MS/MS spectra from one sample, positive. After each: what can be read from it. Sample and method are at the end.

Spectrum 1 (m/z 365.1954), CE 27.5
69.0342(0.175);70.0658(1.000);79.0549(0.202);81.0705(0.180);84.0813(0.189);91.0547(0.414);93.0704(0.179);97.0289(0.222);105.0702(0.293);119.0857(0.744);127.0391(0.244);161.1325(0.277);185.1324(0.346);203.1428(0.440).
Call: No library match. No confident formula. Neutral losses: C6H10O5 to 203.1428, C6H12O6 to 185.1324. Low-mass fragments fit 161.1325 C12H17+, 127.0391 C6H7O3+, 119.0857 C9H11+, 105.0702 C8H9+, 97.0289 C5H5O2+, 93.0704 C7H9+, 91.0547 C7H7+, 84.0813 C5H10N+, 81.0705 C6H9+. Possible markers: 91.0547 (benzyl or tropylium), 84.0813 (lysine or pipecolate immonium).

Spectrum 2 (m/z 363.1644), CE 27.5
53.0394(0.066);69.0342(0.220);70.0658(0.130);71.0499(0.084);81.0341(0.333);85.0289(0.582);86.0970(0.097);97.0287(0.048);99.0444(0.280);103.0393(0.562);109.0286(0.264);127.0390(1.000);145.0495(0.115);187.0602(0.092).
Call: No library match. No confident formula. Low-mass fragments fit 127.0390 C6H7O3+, 109.0286 C6H5O2+, 103.0393 C4H7O3+, 99.0444 C5H7O2+, 86.0970 C5H12N+, 85.0289 C4H5O2+, 81.0341 C5H5O+.

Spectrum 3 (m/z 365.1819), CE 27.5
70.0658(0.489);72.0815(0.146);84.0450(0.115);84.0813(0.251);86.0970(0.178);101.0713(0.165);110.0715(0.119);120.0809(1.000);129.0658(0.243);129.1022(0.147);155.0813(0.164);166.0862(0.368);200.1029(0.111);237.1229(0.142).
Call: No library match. No confident formula. Low-mass fragments fit 155.0813 C7H11N2O2+, 129.1022 C6H13N2O+, 129.0658 C5H9N2O2+, 120.0809 C8H10N+, 110.0715 C5H8N3+, 101.0713 C4H9N2O+, 86.0970 C5H12N+, 84.0813 C5H10N+, 84.0450 C4H6NO+. Possible markers: 120.0809 (phenylalanine immonium), 86.0970 (leucine or isoleucine immonium), 84.0813 (lysine or pipecolate immonium).

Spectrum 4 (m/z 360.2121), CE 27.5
70.0658(0.059) [C4H8N+];73.0290(0.039);86.0969(0.776) [C5H12N+];88.0398(0.104) [C3H6NO2+];96.0811(0.033);100.0394(0.043) [C4H6NO2+];132.1018(0.065) [C6H14NO2+];138.0912(0.061) [C8H12NO+];141.1020(0.103) [C7H13N2O+];156.1016(0.099) [C8H14NO2+];183.1128(0.074) [C9H15N2O2+];184.0963(0.036);201.1231(1.000) [C9H17N2O3+];229.1178(0.194) [C10H17N2O4+].
Call: [M+H]+ of C16H29N3O6; a weak lead is Asp-Leu-Ile, CCC(C)C(NC(=O)C(CC(C)C)NC(=O)C(N)CC(=O)O)C(=O)O or something close to it.
Possible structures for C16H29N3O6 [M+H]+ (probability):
Asp-Ile-Ile, CCC(C)C(NC(=O)C(NC(=O)C(N)CC(=O)O)C(C)CC)C(=O)O: 11%
Asp-Leu-Ile, CCC(C)C(NC(=O)C(CC(C)C)NC(=O)C(N)CC(=O)O)C(=O)O: 8%
Asp-Leu-Leu, CC(C)CC(NC(=O)C(CC(C)C)NC(=O)C(N)CC(=O)O)C(=O)O: 7%
Asp-Ile-Leu, CCC(C)C(NC(=O)C(N)CC(=O)O)C(=O)NC(CC(C)C)C(=O)O: 7%
not listed: 67%

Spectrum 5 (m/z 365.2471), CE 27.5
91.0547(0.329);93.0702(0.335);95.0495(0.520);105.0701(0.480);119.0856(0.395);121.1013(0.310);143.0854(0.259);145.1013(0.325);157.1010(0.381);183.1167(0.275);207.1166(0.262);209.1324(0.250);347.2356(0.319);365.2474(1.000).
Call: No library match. No confident formula. Low-mass fragments fit 157.1010 C12H13+, 145.1013 C11H13+, 143.0854 C11H11+, 121.1013 C9H13+, 119.0856 C9H11+, 105.0701 C8H9+, 95.0495 C6H7O+, 93.0702 C7H9+, 91.0547 C7H7+. Possible markers: 91.0547 (benzyl or tropylium).

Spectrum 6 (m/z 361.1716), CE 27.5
70.0658(0.367) [C4H8N+];72.0814(0.776) [C4H10N+];74.0607(0.208) [C3H8NO+];84.0449(0.448) [C4H6NO+];84.0813(0.671) [C5H10N+];86.0969(1.000) [C5H12N+];87.0558(0.164) [C3H7N2O+];88.0398(0.190) [C3H6NO2+];129.1023(0.528) [C6H13N2O+];130.0499(0.306) [C5H8NO3+];133.0607(0.440) [C4H9N2O3+];147.0762(0.477) [C5H11N2O3+];187.1439(0.273) [C9H19N2O2+];201.1232(0.738) [C9H17N2O3+].
Call: Ion C14H25N4O7+, likely [M+H]+ of C14H24N4O7; structure open.
Possible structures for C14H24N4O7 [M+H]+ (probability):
Glu-Val-Asn, CC(C)C(NC(=O)C(N)CCC(=O)O)C(=O)NC(CC(N)=O)C(=O)O: 9%
Glu-Asn-Val, CC(C)C(NC(=O)C(CC(N)=O)NC(=O)C(N)CCC(=O)O)C(=O)O: 3%
not listed: 88%

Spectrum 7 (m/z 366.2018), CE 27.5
70.0658(0.285) [C4H8N+];71.0691(0.033);72.0814(0.035);84.0813(0.086) [C5H10N+];86.0969(1.000) [C5H12N+];119.0493(0.034);120.0808(0.056) [C8H10N+];123.0441(0.046) [C7H7O2+];129.1023(0.032);136.0755(0.164) [C8H10NO+];157.1334(0.563) [C8H17N2O+];165.0546(0.066) [C9H9O3+];182.0810(0.138) [C9H12NO3+];185.1283(0.197) [C9H17N2O2+].
Call: [M+H]+ of C18H27N3O5; a weak lead is Ala-Ile-Tyr, CCC(C)C(NC(=O)C(C)N)C(=O)NC(Cc1ccc(O)cc1)C(=O)O or something close to it. Class: Polypeptides.
Possible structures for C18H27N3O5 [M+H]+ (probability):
Ile-Ala-Tyr, CCC(C)C(N)C(=O)NC(C)C(=O)NC(Cc1ccc(O)cc1)C(=O)O: 17%
Ala-Ile-Tyr, CCC(C)C(NC(=O)C(C)N)C(=O)NC(Cc1ccc(O)cc1)C(=O)O: 10%
Leu-Ala-Tyr, CC(C)CC(N)C(=O)NC(C)C(=O)NC(Cc1ccc(O)cc1)C(=O)O: 6%
not listed: 67%

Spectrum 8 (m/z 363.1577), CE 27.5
87.0268(0.126) [C4H7S+];95.0859(0.107) [C7H11+];100.0219(1.000) [C4H6NS+];112.0218(0.109) [C5H6NS+];182.0997(0.172) [C10H16NS+];203.0483(0.432) [C7H11N2O3S+];242.1204(0.201) [C12H20NO2S+];258.1155(0.167) [C12H20NO3S+];260.1312(0.238) [C12H22NO3S+];285.1262(0.632) [C13H21N2O3S+ (loss of C2H6O3)];301.1584(0.109) [C14H25N2O3S+ (loss of CH2O3)];327.1366(0.117) [C15H23N2O4S+ (loss of 2 H2O)];345.1473(0.144) [C15H25N2O5S+ (loss of H2O)];363.1579(0.651) [precursor].
Call: Ion C15H27N2O6S+, likely [M+H]+ of C15H26N2O6S; structure open.

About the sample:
Species named by the depositors: Polygonatum cyrtonema
Mass spectrometer: Q Exactive
Project: Reference metabolome of Polygonatum cyrtonema, several tissues, redundant spectra removed
